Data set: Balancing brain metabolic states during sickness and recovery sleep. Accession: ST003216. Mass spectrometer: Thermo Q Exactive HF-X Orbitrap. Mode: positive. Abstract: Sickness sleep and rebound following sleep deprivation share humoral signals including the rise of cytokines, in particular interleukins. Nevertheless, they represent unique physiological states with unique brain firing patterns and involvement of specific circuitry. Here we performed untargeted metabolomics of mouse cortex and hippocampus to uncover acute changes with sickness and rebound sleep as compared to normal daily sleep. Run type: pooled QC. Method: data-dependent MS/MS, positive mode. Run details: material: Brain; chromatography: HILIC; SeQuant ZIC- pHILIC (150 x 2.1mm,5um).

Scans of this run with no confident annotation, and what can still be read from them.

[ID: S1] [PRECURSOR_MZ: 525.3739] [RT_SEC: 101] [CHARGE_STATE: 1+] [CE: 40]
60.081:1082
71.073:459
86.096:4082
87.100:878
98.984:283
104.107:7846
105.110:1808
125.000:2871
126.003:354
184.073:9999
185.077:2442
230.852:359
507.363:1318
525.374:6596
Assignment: Ion formula C26H55NO7P+; adduct and structure open. Class: Glycerophospholipids. What was isolated is the M+1 isotope of that ion. (p = 0.98)

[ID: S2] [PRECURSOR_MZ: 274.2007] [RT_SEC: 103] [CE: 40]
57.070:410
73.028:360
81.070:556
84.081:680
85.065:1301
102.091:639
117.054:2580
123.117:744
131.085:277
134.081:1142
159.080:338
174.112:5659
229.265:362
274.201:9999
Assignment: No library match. Tentative formulas, best first: C14H28NO4+ (score 0.60, explains 76%). Under C14H28NO4+: assigned ions: 174.112 C8H16NO3+, 134.081 C5H12NO3+, 131.085 C10H11+, 123.117 C9H15+, 117.054 C5H9O3+, 102.091 C5H12NO+, 85.065 C5H9O+, 84.081 C5H10N+, 81.070 C6H9+, 73.028 C3H5O2+, 57.070 C4H9+.

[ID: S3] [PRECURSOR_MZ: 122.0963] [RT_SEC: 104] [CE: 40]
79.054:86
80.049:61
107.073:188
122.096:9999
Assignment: C8H12N+; most likely C8H11N as [M+H]+. No structure assigned. (p = 0.82).
Candidates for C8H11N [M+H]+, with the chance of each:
- 0.37 2,4,6-Trimethylpyridine, Cc1cc(C)nc(C)c1
- 0.12 3,5-Xylidine, Cc1cc(C)cc(N)c1
- 0.11 2,4-Dimethylaniline, Cc1ccc(N)c(C)c1
- 0.40 not listed
Fragment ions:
- m/z 79.054 C6H7+
- m/z 80.049 C5H6N+
- m/z 107.073 C7H9N+•
- m/z 122.096 C8H12N+ (precursor)

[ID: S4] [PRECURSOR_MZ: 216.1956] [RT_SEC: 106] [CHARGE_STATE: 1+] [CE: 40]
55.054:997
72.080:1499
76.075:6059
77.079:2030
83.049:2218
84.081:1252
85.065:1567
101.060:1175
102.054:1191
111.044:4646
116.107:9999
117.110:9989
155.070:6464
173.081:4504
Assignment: C12H26NO2+; most likely C12H25NO2 as [M+H]+. No structure assigned.

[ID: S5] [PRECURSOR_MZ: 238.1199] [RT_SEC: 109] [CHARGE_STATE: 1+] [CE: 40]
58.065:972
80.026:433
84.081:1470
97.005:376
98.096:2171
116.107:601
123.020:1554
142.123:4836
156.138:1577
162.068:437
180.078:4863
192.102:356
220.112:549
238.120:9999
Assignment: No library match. Tentative formulas, best first: C9H21NO4P+ (score 0.89, explains 90%). Under C9H21NO4P+: assigned ions: 180.078 C6H15NO3P+, 156.138 C9H18NO+, 142.123 C8H16NO+, 123.020 C3H8O3P+, 116.107 C6H14NO+, 98.096 C6H12N+, 97.005 CH6O3P+, 84.081 C5H10N+, 58.065 C3H8N+.

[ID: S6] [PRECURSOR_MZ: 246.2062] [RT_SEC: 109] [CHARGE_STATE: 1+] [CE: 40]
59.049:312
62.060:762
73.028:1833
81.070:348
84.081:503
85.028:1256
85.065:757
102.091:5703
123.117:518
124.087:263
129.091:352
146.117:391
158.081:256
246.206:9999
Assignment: Likely CC1(C)CC(OCCO)CC(C)(C)N1CCO (C13H27NO3, [M+H]+). (p = 0.71).
Candidates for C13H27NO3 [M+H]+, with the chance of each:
- 0.71 CC1(C)CC(OCCO)CC(C)(C)N1CCO
- 0.03 1,3-bis(2-hydroxyethyl)-2,2,6,6-tetramethylpiperidin-4-ol, CC1(C)CC(O)C(CCO)C(C)(C)N1CCO
- 0.26 not listed
Fragment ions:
- m/z 59.049 C3H7O+
- m/z 62.060 C2H8NO+
- m/z 73.028 C3H5O2+
- m/z 81.070 C6H9+
- m/z 84.081 C5H10N+ tetrahydropyridinium (piperidine type)
- m/z 85.028 C4H5O2+
- m/z 85.065 C5H9O+
- m/z 102.091 C5H12NO+
- m/z 123.117 C9H15+
- m/z 129.091 C7H13O2+
- m/z 146.117 C7H16NO2+
- m/z 246.206 C13H28NO3+ (precursor)

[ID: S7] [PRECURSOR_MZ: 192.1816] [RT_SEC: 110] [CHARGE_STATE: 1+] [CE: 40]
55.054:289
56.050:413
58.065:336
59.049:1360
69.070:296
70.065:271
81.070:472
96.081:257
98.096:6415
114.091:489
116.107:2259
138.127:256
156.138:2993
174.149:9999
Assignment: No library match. No confident formula. The spectrum may be mixed.

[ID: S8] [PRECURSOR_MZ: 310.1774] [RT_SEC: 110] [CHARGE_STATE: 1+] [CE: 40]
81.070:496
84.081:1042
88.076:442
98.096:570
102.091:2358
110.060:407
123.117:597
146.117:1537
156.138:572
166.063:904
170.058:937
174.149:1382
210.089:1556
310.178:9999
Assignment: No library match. Tentative formulas, best first: C13H29NO5P+ (score 0.83, explains 100%). Under C13H29NO5P+: fragment formulas: 210.089 C7H17NO4P+, 174.149 C9H20NO2+, 170.058 C4H13NO4P+, 166.063 C5H13NO3P+, 156.138 C9H18NO+, 146.117 C7H16NO2+, 123.117 C9H15+, 110.060 C6H8NO+, 102.091 C5H12NO+, 98.096 C6H12N+, 88.076 C4H10NO+, 84.081 C5H10N+, 81.070 C6H9+.
